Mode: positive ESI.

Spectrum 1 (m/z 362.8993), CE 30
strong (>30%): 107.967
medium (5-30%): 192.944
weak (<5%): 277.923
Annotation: Reads as salt cluster ion (N4O12Na5+). (p = 0.97). RT 945 s.

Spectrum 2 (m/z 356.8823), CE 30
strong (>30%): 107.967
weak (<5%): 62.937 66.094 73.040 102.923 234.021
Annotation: Likely inorganic or metal-containing ion. (p = 0.65). RT 946 s.

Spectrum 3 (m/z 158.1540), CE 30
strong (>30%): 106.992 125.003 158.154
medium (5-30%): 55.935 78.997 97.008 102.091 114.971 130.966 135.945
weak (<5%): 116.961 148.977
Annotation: Ion formula probably C9H20NO+. Much of the strong signal is not assigned to this ion. The spectrum may be mixed. RT 946 s.

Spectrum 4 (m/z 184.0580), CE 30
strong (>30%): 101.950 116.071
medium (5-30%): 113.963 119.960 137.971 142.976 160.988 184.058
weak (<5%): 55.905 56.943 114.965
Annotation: Likely inorganic or metal-containing ion. (p = 0.80) The spectrum may be mixed. RT 947 s.

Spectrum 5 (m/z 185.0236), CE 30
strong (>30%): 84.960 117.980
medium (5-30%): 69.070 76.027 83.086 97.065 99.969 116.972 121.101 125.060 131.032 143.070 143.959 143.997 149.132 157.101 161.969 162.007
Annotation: Likely inorganic or metal-containing ion. (p = 0.80) The spectrum may be mixed. RT 949 s.

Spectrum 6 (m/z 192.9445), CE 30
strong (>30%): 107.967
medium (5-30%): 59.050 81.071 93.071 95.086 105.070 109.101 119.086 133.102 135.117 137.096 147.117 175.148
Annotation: Not annotated. RT 949 s.

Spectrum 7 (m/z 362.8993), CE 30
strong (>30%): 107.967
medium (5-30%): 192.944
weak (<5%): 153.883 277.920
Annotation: Reads as salt cluster ion (N4O12Na5+). (p = 0.97). RT 951 s.

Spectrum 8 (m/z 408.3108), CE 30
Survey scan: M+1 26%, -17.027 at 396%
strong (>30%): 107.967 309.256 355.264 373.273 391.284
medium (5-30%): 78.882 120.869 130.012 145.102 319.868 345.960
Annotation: Ion formula C24H42NO4+; adduct and structure open. This scan alone may not settle the call. RT 952 s.

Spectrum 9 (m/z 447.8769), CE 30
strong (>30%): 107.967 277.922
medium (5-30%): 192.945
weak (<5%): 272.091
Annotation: Reads as salt cluster ion (N5O15Na6+). (p = 0.84). RT 953 s.

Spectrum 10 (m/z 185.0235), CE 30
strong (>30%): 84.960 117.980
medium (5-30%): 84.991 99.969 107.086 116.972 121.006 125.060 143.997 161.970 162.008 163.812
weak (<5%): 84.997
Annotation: Likely inorganic or metal-containing ion. (p = 0.80) The spectrum may be mixed. RT 954 s.

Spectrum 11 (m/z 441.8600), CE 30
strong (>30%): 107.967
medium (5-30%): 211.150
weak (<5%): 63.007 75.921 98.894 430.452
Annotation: Likely inorganic or metal-containing ion. (p = 0.65). RT 955 s.

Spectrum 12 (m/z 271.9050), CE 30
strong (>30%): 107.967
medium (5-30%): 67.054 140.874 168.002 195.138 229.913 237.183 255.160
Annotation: Likely inorganic or metal-containing ion. (p = 0.80). RT 955 s.

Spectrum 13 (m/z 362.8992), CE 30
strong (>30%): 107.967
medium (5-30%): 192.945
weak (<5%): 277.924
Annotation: Reads as salt cluster ion (N4O12Na5+). (p = 0.97). RT 955 s.

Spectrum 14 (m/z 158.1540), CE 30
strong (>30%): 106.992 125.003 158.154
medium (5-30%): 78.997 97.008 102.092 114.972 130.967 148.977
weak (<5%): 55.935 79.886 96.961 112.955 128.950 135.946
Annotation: Ion formula probably C9H20NO+. Much of the strong signal is not assigned to this ion. The spectrum may be mixed. RT 956 s.

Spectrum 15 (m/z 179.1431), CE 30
strong (>30%): 155.975 179.143 [C12H19O+ precursor]
medium (5-30%): 81.070 [C6H9+] 82.887 95.049 [C6H7O+] 95.086 [C7H11+] 109.969 123.080 [C8H11O+] 137.096 [C9H13O+]
Annotation: Ion formula C12H19O+; adduct and structure open. (p = 0.96). RT 956 s.
Ranked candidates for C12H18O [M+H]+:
- 4a,8a-dimethyl-5,6,7,8-tetrahydronaphthalen-2-ol, CC12C=CC(O)=CC1(C)CCCC2, p=0.13
- 5-[(Z)-hept-2-enyl]cyclopent-2-en-1-one, CCCCC=CCC1CC=CC1=O, p=0.05
- other, p=0.82

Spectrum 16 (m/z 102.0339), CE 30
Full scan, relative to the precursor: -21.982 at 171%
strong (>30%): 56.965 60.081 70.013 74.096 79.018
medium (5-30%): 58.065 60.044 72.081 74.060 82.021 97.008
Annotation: Unassigned. RT 956 s.

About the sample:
Acquired on: Thermo Q Exactive Orbitrap
Run type: pooled QC
This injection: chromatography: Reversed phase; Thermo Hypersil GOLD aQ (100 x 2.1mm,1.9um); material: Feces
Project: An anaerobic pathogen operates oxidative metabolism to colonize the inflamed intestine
